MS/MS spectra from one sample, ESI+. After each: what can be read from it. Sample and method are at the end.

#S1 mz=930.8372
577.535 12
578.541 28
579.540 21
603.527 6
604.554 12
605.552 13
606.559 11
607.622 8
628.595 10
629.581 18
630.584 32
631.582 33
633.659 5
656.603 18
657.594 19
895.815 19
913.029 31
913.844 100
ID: Best ion formula, uncertain: C59H110NO6+. The selected precursor is its M+2 isotope peak. Eluted at 1688 s.

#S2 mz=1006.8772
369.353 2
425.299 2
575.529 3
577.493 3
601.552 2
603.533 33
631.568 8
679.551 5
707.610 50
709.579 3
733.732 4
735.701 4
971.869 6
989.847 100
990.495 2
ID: Composition C65H116NO6+; not identified further. Eluted at 1692 s.

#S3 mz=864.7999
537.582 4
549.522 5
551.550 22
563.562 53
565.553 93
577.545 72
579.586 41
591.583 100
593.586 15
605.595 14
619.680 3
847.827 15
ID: Best ion formula, uncertain: C54H106NO6+. Eluted at 1697 s.

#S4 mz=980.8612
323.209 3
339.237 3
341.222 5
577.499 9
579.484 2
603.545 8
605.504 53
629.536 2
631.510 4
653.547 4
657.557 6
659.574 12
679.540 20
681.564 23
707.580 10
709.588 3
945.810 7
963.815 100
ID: Best ion formula, uncertain: C63H114NO6+. Much of the strong signal is not assigned to this ion. Eluted at 1699 s.

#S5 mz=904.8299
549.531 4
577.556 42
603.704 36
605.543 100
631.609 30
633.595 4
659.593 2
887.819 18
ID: Best ion formula, uncertain: C57H110NO6+. Eluted at 1699 s.

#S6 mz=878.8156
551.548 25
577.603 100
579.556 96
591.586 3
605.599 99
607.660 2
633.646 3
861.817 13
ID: Best ion formula, uncertain: C55H108NO6+. A better scan would help confirm this. Eluted at 1701 s.

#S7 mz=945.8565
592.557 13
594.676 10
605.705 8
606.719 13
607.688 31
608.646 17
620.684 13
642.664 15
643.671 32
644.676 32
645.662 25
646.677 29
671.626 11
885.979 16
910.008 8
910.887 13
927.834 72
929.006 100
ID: Best ion formula, uncertain: C59H113N2O6+. This ion alone may not settle the call. Eluted at 1702 s.

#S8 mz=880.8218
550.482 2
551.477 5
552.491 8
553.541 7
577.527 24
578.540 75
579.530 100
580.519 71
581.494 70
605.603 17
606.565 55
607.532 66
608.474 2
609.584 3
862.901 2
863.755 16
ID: Composition C55H108NO6+; not identified further. The selected precursor is its M+2 isotope peak. Eluted at 1704 s.

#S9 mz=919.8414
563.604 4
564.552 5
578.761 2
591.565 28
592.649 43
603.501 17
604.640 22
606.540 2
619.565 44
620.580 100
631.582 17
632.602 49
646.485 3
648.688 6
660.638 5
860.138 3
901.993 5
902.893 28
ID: Best ion formula, uncertain: C57H111N2O6+. This ion alone may not settle the call. Eluted at 1706 s.

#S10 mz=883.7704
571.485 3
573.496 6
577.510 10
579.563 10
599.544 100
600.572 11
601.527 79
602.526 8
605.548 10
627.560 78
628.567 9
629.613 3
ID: Composition C55H104NaO6+; not identified further. A better scan would help confirm this. Eluted at 1706 s.

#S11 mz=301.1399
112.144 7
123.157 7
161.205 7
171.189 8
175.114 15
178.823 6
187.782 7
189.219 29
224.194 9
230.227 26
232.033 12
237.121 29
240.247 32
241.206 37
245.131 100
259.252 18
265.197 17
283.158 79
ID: Best ion formula, uncertain: C16H22NaO4+. A better scan would help confirm this. Eluted at 1711 s.

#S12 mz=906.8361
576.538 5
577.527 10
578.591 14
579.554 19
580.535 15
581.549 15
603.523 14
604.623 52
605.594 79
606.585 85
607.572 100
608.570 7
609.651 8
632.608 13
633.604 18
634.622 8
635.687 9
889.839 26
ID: Best ion formula, uncertain: C57H110NO6+. The selected precursor is its M+2 isotope peak. Eluted at 1711 s.

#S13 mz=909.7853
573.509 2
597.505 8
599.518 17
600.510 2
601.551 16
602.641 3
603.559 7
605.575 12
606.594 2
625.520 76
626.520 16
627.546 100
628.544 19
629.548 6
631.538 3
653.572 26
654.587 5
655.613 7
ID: Composition C57H106NaO6+; not identified further. A better scan would help confirm this. Eluted at 1712 s.

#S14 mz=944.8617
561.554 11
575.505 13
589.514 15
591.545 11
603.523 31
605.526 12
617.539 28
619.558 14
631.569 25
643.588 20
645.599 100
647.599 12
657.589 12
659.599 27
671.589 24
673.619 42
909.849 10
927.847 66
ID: Composition C60H114NO6+; not identified further. Eluted at 1718 s.

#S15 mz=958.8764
547.534 5
549.541 6
575.565 37
577.573 7
603.603 34
631.641 17
659.655 100
685.690 10
687.692 39
713.707 3
923.899 3
941.880 34 C61H115NO5+•
ID: Composition C61H116NO6+; not identified further. Class: Glycerolipids. A better scan would help confirm this. Eluted at 1724 s.

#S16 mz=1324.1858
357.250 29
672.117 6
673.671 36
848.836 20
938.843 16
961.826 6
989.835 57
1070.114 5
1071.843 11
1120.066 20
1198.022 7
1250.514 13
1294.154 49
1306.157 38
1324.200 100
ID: Best ion formula, uncertain: C90H156NaO4+. This ion alone may not settle the call. Eluted at 1726 s.

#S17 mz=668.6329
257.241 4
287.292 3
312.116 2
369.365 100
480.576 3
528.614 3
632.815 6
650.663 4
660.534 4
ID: Composition C45H82NO2+; not identified further. A better scan would help confirm this. Much of the strong signal is not assigned to this ion. Eluted at 1726 s.

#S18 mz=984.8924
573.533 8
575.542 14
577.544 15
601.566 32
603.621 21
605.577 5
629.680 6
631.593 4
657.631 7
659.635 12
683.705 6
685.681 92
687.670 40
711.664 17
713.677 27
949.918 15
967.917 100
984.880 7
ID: Best ion formula, uncertain: C63H118NO6+. Eluted at 1730 s.

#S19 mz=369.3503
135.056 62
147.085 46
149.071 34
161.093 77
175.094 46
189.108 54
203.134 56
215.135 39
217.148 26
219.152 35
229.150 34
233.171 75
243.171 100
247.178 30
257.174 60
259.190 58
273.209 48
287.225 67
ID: Composition C27H45+; not identified further. A better scan would help confirm this. Much of the strong signal is not assigned to this ion. Eluted at 1731 s.

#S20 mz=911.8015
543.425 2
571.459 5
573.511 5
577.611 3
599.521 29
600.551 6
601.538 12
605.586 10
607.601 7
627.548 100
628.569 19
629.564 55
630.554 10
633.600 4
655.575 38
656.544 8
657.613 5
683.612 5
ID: Best ion formula, uncertain: C59H107O6+. A better scan would help confirm this. Eluted at 1732 s.

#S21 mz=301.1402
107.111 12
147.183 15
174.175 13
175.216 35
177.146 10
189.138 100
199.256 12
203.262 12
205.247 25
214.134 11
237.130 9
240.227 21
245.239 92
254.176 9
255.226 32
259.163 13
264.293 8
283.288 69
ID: Best ion formula, uncertain: C16H22NaO4+. A better scan would help confirm this. Eluted at 1734 s.

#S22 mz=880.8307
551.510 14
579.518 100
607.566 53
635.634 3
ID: Best ion formula, uncertain: C55H110NO6+. A better scan would help confirm this. Eluted at 1734 s.

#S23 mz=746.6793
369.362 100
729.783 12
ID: Best ion formula, uncertain: C51H88NO2+. Eluted at 1735 s.

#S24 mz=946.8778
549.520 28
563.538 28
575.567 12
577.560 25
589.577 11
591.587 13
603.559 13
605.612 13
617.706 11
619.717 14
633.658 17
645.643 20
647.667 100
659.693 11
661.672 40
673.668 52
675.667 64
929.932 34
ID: Best ion formula, uncertain: C60H116NO6+. Eluted at 1744 s.

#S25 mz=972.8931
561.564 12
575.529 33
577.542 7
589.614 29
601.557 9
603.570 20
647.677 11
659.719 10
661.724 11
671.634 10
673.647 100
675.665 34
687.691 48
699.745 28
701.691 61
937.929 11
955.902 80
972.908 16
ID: Composition C62H118NO6+; not identified further. Eluted at 1745 s.

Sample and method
Organism or sample type: Homo sapiens
Acquired on: LTQ Orbitrap Velos
Material: cultured cells (lipid extract)
Strain: Huh7 cell line
Treatment: Zika virus infection
Time: 24 h post infection
Method: positive ion mode lipidomics, LC-MS/MS
Data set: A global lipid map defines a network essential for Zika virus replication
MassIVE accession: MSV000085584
